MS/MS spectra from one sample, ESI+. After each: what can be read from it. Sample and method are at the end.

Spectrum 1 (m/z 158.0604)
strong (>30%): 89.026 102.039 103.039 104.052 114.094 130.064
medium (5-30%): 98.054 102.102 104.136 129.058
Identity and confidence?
Ion formula C10H8NO+; adduct and structure open. A better scan would help confirm this. Some main peaks are unassigned, so the spectrum may be mixed. Retention time: 5.3 min.

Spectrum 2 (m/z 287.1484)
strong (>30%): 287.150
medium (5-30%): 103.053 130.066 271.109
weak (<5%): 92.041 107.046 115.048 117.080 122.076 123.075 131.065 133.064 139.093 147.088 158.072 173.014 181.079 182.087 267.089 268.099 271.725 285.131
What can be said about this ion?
Fragments with one fitting formula: 115.048 C4H7N2O2+. Retention time: 5.3 min.

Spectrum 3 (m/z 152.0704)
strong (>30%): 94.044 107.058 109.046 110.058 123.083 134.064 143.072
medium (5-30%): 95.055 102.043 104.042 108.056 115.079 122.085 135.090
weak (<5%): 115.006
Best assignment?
Ion C8H10NO2+, likely [M+H]+ of C8H9NO2; structure open. Some main peaks are unassigned, so the spectrum may be mixed. Retention time: 5.4 min.

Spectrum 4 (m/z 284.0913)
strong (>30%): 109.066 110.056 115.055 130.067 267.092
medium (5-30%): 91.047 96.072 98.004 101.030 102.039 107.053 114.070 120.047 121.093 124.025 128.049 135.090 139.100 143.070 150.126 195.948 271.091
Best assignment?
Mass differences fit C2H8NO4P to 143.070. Fragments with one fitting formula: 109.066 C7H9O+. Retention time: 5.4 min.

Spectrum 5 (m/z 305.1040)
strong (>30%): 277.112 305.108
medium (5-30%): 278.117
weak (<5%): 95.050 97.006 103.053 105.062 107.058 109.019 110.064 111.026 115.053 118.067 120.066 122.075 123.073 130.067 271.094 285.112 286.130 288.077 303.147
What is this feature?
Candidate ion formulas, none certain: C14H17N4O2S+ 0.10. Retention time: 5.4 min.

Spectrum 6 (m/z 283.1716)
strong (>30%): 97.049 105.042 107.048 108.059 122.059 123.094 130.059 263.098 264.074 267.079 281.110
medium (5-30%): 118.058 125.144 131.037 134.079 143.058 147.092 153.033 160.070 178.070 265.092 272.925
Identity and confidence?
Fragments with one fitting formula: 134.079 C5H12NO3+, 97.049 C3H5N4+. Retention time: 5.5 min.

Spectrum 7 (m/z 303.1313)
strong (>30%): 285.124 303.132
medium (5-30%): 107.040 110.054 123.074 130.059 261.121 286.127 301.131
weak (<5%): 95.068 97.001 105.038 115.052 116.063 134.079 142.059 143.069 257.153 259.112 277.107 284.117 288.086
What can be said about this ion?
Candidate ion formulas, none certain: C16H19N2O4+ 0.23. Mass differences fit C2H2O to 261.121. Retention time: 5.5 min.

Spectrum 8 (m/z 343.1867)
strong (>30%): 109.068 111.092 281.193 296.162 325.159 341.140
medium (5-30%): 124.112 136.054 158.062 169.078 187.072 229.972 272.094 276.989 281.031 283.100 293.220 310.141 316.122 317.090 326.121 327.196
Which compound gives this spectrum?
Fragments with one fitting formula: 124.112 C8H14N+, 111.092 C6H11N2+. Retention time: 5.6 min.

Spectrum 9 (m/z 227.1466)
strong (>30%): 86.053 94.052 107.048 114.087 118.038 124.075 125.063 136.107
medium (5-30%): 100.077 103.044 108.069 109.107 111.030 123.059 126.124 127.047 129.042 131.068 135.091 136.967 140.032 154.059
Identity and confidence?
Fragments with one fitting formula: 100.077 C5H10NO+. Retention time: 5.6 min.

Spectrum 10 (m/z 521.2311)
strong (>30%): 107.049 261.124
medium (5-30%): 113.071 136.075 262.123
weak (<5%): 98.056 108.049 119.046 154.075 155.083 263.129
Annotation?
Candidate ion formulas, none certain: C26H37N2O7S+ 0.11. Retention time: 5.6 min.

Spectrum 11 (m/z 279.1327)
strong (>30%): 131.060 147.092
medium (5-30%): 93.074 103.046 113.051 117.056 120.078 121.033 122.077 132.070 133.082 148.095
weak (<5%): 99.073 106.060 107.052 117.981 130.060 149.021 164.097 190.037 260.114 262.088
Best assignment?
Tentative composition C14H19N2O4+. Another ion of the same compound would help confirm this. Confidence 0.61. Retention time: 5.7 min.
Peak assignments: 117.056 = C5H9O3+ loss of C9H10N2O | 131.060 = C8H7N2+ loss of C6H12O4 | 147.092 = C9H11N2+ loss of C5H8O4 | 149.021 = C8H5O3+ loss of C6H14N2O

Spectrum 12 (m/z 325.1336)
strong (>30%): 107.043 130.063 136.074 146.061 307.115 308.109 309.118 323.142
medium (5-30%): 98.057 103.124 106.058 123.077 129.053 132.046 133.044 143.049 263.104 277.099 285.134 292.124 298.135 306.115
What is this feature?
Fragments with one fitting formula: 103.124 C5H15N2+. Retention time: 5.8 min.

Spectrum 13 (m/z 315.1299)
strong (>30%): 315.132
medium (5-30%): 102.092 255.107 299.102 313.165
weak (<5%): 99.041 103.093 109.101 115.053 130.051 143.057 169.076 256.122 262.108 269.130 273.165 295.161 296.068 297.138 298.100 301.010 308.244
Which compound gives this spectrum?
Mass differences fit NH3 to 298.100, C2H4O2 to 255.107. Retention time: 5.8 min.

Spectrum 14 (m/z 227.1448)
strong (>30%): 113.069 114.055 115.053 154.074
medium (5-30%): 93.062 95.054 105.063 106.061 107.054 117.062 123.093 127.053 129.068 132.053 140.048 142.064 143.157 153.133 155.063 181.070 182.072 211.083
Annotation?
Not annotated. Retention time: 6.2 min.

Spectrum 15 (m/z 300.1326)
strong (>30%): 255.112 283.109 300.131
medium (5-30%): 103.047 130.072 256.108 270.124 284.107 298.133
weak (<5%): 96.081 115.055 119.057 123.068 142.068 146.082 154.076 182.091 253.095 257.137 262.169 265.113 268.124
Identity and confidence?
Candidate ion formulas, none certain: C16H18N3O3+ 0.75; C14H23NO4P+ 0.10. The first would be C16H17N3O3 as [M+H]+. Assuming C16H18N3O3+: fragment formulas: 283.109 C16H15N2O3+, 270.124 C15H16N3O2+, 256.108 C14H14N3O2+, 255.112 C15H15N2O2+, 253.095 C15H13N2O2+, 182.091 C8H12N3O2+, 115.055 C9H7+. Mass differences fit CH3NO to 255.112. Retention time: 6.2 min.

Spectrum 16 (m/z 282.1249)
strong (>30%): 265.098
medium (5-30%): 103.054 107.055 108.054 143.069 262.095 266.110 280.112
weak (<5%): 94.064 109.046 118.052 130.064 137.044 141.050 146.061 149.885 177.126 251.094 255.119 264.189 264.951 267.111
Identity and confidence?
Ion formula C16H16N3O2+; adduct and structure open. A better scan would help confirm this. Confidence 0.91. Retention time: 6.2 min.
Peak assignments: 103.054 = C8H7+ loss of C8H9N3O2 | 108.054 = C5H6N3+ loss of C11H10O2 | 265.098 = C16H13N2O2+ loss of NH3

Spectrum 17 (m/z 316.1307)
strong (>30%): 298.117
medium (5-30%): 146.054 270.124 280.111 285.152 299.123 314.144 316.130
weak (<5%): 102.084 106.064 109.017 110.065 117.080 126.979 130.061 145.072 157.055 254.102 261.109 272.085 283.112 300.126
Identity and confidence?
Tentative composition C16H18N3O4+. Confidence 0.60. Retention time: 6.6 min.
Peak assignments: 106.064 = C7H8N+ | 146.054 = C4H8N3O3+ loss of C12H10O | 270.124 = C15H16N3O2+ loss of CH2O2 | 298.117 = C16H16N3O3+ loss of H2O | 316.130 = C16H18N3O4+ (precursor)

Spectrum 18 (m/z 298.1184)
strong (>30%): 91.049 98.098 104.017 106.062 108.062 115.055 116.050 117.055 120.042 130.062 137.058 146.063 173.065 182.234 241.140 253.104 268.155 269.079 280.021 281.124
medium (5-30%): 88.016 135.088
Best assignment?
Tentative composition C16H16N3O3+. Another ion of the same compound would help confirm this. Some main peaks are unassigned, so the spectrum may be mixed. Retention time: 6.6 min.

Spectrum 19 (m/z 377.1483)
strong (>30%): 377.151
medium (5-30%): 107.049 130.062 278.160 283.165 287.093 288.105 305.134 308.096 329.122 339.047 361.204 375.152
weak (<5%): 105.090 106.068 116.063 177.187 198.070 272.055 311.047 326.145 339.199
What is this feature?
Fragments with one fitting formula: 105.090 C5H13O2+. Retention time: 6.6 min.

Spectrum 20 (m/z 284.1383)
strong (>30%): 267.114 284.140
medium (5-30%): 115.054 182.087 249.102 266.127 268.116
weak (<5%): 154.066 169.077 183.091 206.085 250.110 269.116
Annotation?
Reads as metal adduct ion. Confidence 0.69. Retention time: 6.6 min.

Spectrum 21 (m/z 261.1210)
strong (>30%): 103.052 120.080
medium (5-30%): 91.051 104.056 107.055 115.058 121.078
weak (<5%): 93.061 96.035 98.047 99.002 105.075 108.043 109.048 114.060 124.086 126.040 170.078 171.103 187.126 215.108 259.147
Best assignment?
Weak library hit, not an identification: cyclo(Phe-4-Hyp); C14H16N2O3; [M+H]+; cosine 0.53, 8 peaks. Retention time: 6.7 min.

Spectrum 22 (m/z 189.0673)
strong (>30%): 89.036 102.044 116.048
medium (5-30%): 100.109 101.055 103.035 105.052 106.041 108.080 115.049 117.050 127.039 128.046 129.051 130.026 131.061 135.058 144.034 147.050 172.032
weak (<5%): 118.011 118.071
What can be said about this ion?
Tentative composition C10H9N2O2+. Confidence 0.60. Retention time: 6.9 min.
Chance of each structure for C10H8N2O2 [M+H]+: 21% 2-Phenyl-1H-imidazole-4-carboxylic acid, O=C(O)c1c[nH]c(-c2ccccc2)n1 | 79% other
Peak assignments: 89.036 = C7H5+ loss of C3H4N2O2 | 116.048 = C8H6N+ loss of C2H3NO2 | 131.061 = C8H7N2+ loss of C2H2O2

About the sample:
Sample origin: Bacteria (unidentified marine isolate)
MS platform: micrOTOF-Q II
Preparation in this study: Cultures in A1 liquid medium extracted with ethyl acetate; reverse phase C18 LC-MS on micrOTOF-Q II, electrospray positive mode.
Extract: ethyl acetate
Material: bacterial culture extract
Method: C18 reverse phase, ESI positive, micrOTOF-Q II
Medium: A1 liquid medium
Insecticidal activity class: C
Dataset: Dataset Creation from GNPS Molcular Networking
